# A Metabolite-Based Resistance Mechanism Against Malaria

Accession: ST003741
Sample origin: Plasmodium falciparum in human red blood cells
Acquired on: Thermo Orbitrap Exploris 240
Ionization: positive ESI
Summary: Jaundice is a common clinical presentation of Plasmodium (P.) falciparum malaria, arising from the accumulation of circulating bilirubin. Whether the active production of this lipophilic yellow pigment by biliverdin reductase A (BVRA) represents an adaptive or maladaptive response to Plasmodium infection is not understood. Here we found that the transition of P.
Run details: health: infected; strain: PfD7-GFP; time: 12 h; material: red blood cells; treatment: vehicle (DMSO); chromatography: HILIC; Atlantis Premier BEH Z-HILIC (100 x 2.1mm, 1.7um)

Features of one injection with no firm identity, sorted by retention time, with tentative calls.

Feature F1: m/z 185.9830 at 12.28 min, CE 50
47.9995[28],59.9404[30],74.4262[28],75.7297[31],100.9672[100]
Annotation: Reads as inorganic or metal-containing ion. This scan alone may not settle the call. (p = 0.78)

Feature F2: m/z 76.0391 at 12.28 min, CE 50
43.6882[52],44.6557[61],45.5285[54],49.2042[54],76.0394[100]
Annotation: Best ion formula, uncertain: C2H6NO2+. This scan alone may not settle the call. Some main peaks are unassigned, so the spectrum may be mixed.

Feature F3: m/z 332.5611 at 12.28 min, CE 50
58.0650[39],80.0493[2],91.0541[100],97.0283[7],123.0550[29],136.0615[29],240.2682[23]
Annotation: Reads as multiply charged ion. This ion alone may not settle the call. (p = 0.90) The spectrum may be mixed.

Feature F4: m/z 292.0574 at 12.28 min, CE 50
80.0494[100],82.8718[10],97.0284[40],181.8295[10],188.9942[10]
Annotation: Best ion formula, uncertain: C10H15NO7P+. (p = 0.51).
Peaks:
  80.0494 = C5H6N+
  97.0284 = C5H5O2+
  188.9942 = C6H6O5P+
Candidates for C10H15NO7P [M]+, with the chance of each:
  O=P(O)(O)OCC1OC([n+]2ccccc2)C(O)C1O, p=0.10
  something else, p=0.90

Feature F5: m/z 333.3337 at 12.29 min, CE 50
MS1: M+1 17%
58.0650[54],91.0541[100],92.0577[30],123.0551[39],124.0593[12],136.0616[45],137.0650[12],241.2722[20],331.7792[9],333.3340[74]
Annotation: Ion formula C23H42N+; adduct and structure open. The selected precursor is its M+1 isotope peak.

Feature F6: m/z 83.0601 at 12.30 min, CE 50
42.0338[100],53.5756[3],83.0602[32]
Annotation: Ion formula C4H7N2+; adduct and structure open. This scan alone may not settle the call. (p = 0.98).
Peaks:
  42.0338 = C2H4N+ (C2H3N lost)
  83.0602 = C4H7N2+ precursor

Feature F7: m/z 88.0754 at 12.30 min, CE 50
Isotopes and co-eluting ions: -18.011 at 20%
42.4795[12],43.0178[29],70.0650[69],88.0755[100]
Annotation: Ion formula C4H10NO+; adduct and structure open. May be an in-source fragment. (p = 1.00).
Peaks:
  43.0178 = C2H3O+ (C2H7N lost)
  70.0650 = C4H8N+ (H2O lost)
  88.0755 = C4H10NO+ precursor

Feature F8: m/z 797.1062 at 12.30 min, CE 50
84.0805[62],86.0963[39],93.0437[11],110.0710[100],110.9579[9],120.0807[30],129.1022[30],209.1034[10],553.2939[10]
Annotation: By mass alone: 129.1022 C6H13N2O+, 120.0807 C8H10N+, 110.0710 C5H8N3+, 86.0963 C5H12N+, 84.0805 C5H10N+. Possible markers: 120.0807 (phenylalanine immonium), 110.0710 (histidine immonium), 86.0963 (leucine or isoleucine immonium). No confident formula. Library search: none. The spectrum may be mixed.

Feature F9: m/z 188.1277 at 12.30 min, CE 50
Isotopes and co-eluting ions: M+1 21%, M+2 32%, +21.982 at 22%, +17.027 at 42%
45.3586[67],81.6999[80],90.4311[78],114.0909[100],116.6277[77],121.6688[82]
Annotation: Ion formula C9H18NO3+; adduct and structure open. This scan alone may not settle the call. Some main peaks are unassigned, so the spectrum may be mixed.

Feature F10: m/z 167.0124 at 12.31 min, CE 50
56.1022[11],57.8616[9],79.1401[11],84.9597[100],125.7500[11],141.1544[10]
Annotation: Probably not a sample metabolite as such: calcium adduct ion, CaC5H7N2O2+. This scan alone may not settle the call. (p = 0.74)

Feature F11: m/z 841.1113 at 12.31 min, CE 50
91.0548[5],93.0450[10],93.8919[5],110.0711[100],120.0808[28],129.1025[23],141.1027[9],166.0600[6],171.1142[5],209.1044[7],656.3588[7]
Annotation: By mass alone: 129.1025 C6H13N2O+, 120.0808 C8H10N+, 110.0711 C5H8N3+, 93.0450 C5H5N2+. Possible markers: 120.0808 (phenylalanine immonium), 110.0711 (histidine immonium). No confident formula. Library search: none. The spectrum may be mixed.

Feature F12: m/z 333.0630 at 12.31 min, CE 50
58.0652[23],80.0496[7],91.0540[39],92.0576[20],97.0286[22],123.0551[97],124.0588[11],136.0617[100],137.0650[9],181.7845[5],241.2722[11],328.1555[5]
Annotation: By mass alone: 136.0617 C5H6N5+, 123.0551 C6H7N2O+, 97.0286 C5H5O2+, 91.0540 C7H7+, 80.0496 C5H6N+, 58.0652 C3H8N+. Possible markers: 136.0617 (protonated adenine), 91.0540 (benzyl or tropylium). No confident formula. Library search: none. The spectrum may be mixed.

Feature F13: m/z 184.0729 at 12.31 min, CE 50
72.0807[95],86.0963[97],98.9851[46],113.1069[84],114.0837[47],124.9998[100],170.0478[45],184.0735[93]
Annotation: [M]+ of C5H15NO4P, probably Phosphocholine, C[N+](C)(C)CCOP(=O)([O-])O. (p = 0.88) The spectrum may be mixed.
Peaks:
  72.0807 = C4H10N+
  86.0963 = C5H12N+ (H3PO4 lost)
  98.9851 = H4O4P+ (C5H11N lost)
  124.9998 = C2H6O4P+ (C3H9N lost)
  184.0735 = C5H15NO4P+ precursor
Candidates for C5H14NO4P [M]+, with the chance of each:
  Phosphocholine, C[N+](C)(C)CCOP(=O)([O-])O, p=0.88
  something else, p=0.12

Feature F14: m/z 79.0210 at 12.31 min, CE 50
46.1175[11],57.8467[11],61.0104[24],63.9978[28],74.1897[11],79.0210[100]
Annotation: [M+H]+ of C2H6OS, probably Dimethyl sulfoxide, C[S+](C)[O-]. (p = 0.89).
Peaks:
  61.0104 = C2H5S+ (H2O lost)
  79.0210 = C2H7OS+ precursor
Candidates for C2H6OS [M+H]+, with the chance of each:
  Dimethyl sulfoxide, C[S+](C)[O-], p=0.89
  something else, p=0.11

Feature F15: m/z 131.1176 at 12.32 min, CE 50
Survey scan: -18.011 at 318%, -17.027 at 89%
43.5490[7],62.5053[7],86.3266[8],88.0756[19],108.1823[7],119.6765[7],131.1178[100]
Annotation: Ion formula C6H15N2O+; adduct and structure open. This scan alone may not settle the call.

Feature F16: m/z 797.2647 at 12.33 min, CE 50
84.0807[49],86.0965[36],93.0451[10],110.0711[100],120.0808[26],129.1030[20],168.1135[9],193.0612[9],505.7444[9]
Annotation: By mass alone: 120.0808 C8H10N+, 110.0711 C5H8N3+, 86.0965 C5H12N+, 84.0807 C5H10N+. Possible markers: 120.0808 (phenylalanine immonium), 110.0711 (histidine immonium), 86.0965 (leucine or isoleucine immonium). No confident formula. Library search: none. The spectrum may be mixed.

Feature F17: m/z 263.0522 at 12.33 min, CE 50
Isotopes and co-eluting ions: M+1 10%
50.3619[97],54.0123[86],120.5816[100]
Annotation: Best ion formula, uncertain: C6H16O9P+. This scan alone may not settle the call. Some main peaks are unassigned, so the spectrum may be mixed.

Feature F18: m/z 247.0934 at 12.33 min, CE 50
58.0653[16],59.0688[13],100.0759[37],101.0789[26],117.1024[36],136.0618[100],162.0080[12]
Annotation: By mass alone: 136.0618 C5H6N5+, 117.1024 C5H13N2O+, 100.0759 C5H10NO+, 58.0653 C3H8N+. Possible markers: 136.0618 (protonated adenine). No confident formula. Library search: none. The spectrum may be mixed.

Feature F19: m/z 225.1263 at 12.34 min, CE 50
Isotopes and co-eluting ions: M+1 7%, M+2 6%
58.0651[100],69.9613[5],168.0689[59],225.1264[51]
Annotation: Likely formula C8H20N2O3S ([M+H]+, ion C8H21N2O3S+). (p = 0.79).
Peaks:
  58.0651 = C3H8N+
  168.0689 = C5H14NO3S+ (C3H7N lost)
  225.1264 = C8H21N2O3S+ precursor
